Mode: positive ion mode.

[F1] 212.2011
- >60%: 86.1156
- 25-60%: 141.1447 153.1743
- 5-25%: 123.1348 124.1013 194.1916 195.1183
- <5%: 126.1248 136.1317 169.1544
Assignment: Ion formula probably C13H26NO+. Some main peaks are unassigned, so the spectrum may be mixed. RT = 30.7 min

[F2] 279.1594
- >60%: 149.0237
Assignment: C16H23O4+; most likely C16H22O4 as [M+H]+. No structure assigned. Class: Benzene and substituted derivatives. (p = 0.78). RT = 31.0 min.
Chance of each structure for C16H22O4 [M+H]+: Dibutyl phthalate, CCCCOC(=O)c1ccccc1C(=O)OCCCC, p=30%; Diisobutyl phthalate, CC(C)COC(=O)c1ccccc1C(=O)OCC(C)C, p=6%; Octyl hydrogen phthalate, CCCCCCCCOC(=O)c1ccccc1C(=O)O, p=6%; none of these, p=58%

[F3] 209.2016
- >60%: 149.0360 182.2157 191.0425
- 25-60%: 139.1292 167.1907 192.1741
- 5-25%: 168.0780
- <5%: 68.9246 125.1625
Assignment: Composition C13H25N2+; not identified further. This scan alone may not settle the call. RT = 31.0 min

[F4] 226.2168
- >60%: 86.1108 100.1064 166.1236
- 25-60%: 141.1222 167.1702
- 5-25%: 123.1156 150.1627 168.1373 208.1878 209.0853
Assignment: Ion formula probably C14H28NO+. This scan alone may not settle the call. Some main peaks are unassigned, so the spectrum may be mixed. RT = 31.1 min

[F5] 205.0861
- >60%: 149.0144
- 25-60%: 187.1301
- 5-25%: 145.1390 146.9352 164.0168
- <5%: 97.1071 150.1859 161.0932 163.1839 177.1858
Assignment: Ion formula probably C12H13O3+. This scan alone may not settle the call. Some main peaks are unassigned, so the spectrum may be mixed. RT = 31.2 min

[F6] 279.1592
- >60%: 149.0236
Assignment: C16H23O4+; most likely C16H22O4 as [M+H]+. No structure assigned. Class: Benzene and substituted derivatives. (p = 0.78). RT = 31.3 min.
Chance of each structure for C16H22O4 [M+H]+: Dibutyl phthalate, CCCCOC(=O)c1ccccc1C(=O)OCCCC, p=30%; Diisobutyl phthalate, CC(C)COC(=O)c1ccccc1C(=O)OCC(C)C, p=7%; Octyl hydrogen phthalate, CCCCCCCCOC(=O)c1ccccc1C(=O)O, p=7%; none of these, p=56%

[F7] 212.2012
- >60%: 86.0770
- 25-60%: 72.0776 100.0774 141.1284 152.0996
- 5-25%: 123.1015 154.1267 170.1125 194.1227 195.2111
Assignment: Ion formula probably C13H26NO+. Some main peaks are unassigned, so the spectrum may be mixed. RT = 31.5 min

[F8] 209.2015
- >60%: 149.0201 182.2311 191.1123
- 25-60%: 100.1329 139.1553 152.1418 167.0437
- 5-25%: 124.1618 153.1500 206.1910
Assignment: Ion formula probably C13H25N2+. This scan alone may not settle the call. RT = 31.6 min

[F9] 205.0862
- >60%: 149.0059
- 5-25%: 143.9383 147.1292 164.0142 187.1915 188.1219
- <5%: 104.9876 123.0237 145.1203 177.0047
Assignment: Ion formula probably C12H13O3+. This scan alone may not settle the call. Some main peaks are unassigned, so the spectrum may be mixed. RT = 31.6 min

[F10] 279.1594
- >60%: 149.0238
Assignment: C16H23O4+; most likely C16H22O4 as [M+H]+. No structure assigned. Class: Benzene and substituted derivatives. (p = 0.78). RT = 31.7 min.
Chance of each structure for C16H22O4 [M+H]+: Dibutyl phthalate, CCCCOC(=O)c1ccccc1C(=O)OCCCC, p=30%; Diisobutyl phthalate, CC(C)COC(=O)c1ccccc1C(=O)OCC(C)C, p=7%; Octyl hydrogen phthalate, CCCCCCCCOC(=O)c1ccccc1C(=O)O, p=7%; none of these, p=56%

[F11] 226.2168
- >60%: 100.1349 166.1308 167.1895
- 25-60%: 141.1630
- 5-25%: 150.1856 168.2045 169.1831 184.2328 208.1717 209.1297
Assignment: Ion formula probably C14H28NO+. This scan alone may not settle the call. Some main peaks are unassigned, so the spectrum may be mixed. RT = 32.0 min

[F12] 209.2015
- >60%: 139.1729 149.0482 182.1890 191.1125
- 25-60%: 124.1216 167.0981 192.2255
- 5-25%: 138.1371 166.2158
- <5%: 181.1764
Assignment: Ion formula probably C13H25N2+. This scan alone may not settle the call. RT = 32.1 min

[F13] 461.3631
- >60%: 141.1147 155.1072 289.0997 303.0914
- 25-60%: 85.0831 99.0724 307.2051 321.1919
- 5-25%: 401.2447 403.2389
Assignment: Ion formula probably C29H49O4+. This ion alone may not settle the call. Some main peaks are unassigned, so the spectrum may be mixed. RT = 32.3 min

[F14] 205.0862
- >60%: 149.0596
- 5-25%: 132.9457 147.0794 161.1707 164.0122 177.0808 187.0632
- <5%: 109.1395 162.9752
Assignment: Ion formula probably C12H13O3+. (p = 0.80). RT = 32.5 min

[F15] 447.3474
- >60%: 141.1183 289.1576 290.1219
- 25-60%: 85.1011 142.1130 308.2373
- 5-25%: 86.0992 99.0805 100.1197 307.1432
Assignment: Ion formula probably C28H47O4+. This scan alone may not settle the call. Some main peaks are unassigned, so the spectrum may be mixed. RT = 32.6 min

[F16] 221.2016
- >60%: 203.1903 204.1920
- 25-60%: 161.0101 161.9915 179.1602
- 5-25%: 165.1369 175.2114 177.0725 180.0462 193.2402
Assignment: Losses from the precursor: H2O to 203.1903. RT = 32.7 min

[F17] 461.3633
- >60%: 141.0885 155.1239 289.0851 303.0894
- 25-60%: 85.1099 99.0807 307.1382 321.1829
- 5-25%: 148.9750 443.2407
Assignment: Ion formula probably C29H49O4+. This ion alone may not settle the call. Some main peaks are unassigned, so the spectrum may be mixed. RT = 32.7 min

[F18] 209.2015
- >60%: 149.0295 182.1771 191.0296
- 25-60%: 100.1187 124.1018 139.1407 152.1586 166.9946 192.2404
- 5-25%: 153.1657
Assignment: Composition C13H25N2+; not identified further. This scan alone may not settle the call. RT = 32.8 min

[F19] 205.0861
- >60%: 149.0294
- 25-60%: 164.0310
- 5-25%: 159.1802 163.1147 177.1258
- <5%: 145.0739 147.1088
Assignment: Ion formula probably C12H13O3+. This scan alone may not settle the call. Some main peaks are unassigned, so the spectrum may be mixed. RT = 33.0 min

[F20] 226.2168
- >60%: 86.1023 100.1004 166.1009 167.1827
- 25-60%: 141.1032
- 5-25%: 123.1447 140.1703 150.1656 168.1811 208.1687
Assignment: Ion formula probably C14H28NO+. This scan alone may not settle the call. Some main peaks are unassigned, so the spectrum may be mixed. RT = 33.1 min

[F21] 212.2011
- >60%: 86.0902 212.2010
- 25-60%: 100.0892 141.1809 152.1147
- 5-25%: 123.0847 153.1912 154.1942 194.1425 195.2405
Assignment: Ion formula probably C13H26NO+. Some main peaks are unassigned, so the spectrum may be mixed. RT = 33.1 min

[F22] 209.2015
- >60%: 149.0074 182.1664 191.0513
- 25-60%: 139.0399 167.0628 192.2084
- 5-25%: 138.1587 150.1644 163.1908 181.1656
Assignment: Reads as siloxane background ion. This scan alone may not settle the call. (p = 0.93). RT = 33.2 min

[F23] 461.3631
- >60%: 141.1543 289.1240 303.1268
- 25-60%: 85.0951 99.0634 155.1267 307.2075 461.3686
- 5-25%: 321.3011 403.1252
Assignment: Ion formula probably C29H49O4+. This ion alone may not settle the call. Some main peaks are unassigned, so the spectrum may be mixed. RT = 33.2 min

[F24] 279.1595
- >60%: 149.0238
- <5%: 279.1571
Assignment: C16H23O4+; most likely C16H22O4 as [M+H]+. No structure assigned. Class: Benzene and substituted derivatives. (p = 0.78). RT = 33.3 min.
Chance of each structure for C16H22O4 [M+H]+: Dibutyl phthalate, CCCCOC(=O)c1ccccc1C(=O)OCCCC, p=30%; Diisobutyl phthalate, CC(C)COC(=O)c1ccccc1C(=O)OCC(C)C, p=6%; Octyl hydrogen phthalate, CCCCCCCCOC(=O)c1ccccc1C(=O)O, p=6%; none of these, p=58%

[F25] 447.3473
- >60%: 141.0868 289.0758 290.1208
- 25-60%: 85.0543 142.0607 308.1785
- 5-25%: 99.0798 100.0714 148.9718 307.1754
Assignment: Ion formula probably C28H47O4+. Some main peaks are unassigned, so the spectrum may be mixed. RT = 33.5 min

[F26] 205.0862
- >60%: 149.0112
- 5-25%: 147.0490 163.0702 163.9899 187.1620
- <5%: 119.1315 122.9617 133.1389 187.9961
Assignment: Ion formula probably C12H13O3+. This scan alone may not settle the call. Some main peaks are unassigned, so the spectrum may be mixed. RT = 33.5 min

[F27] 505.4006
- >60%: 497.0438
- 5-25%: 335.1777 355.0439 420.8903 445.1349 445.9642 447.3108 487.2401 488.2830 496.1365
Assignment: Ion formula probably C30H53N2O4+. This scan alone may not settle the call. Some main peaks are unassigned, so the spectrum may be mixed. RT = 33.6 min

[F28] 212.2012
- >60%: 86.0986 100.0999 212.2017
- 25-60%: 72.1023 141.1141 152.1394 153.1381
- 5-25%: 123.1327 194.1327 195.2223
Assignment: Ion formula probably C13H26NO+. This scan alone may not settle the call. Some main peaks are unassigned, so the spectrum may be mixed. RT = 33.6 min

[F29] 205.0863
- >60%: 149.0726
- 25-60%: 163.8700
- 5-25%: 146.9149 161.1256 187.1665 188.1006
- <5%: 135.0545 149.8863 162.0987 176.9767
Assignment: Ion formula probably C12H13O3+. This scan alone may not settle the call. Some main peaks are unassigned, so the spectrum may be mixed. RT = 33.9 min

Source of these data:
Mass spectrometer: LTQ Velos ETD
Method: lipidomics LC-MS/MS positive mode
Run type: pooled QC
Data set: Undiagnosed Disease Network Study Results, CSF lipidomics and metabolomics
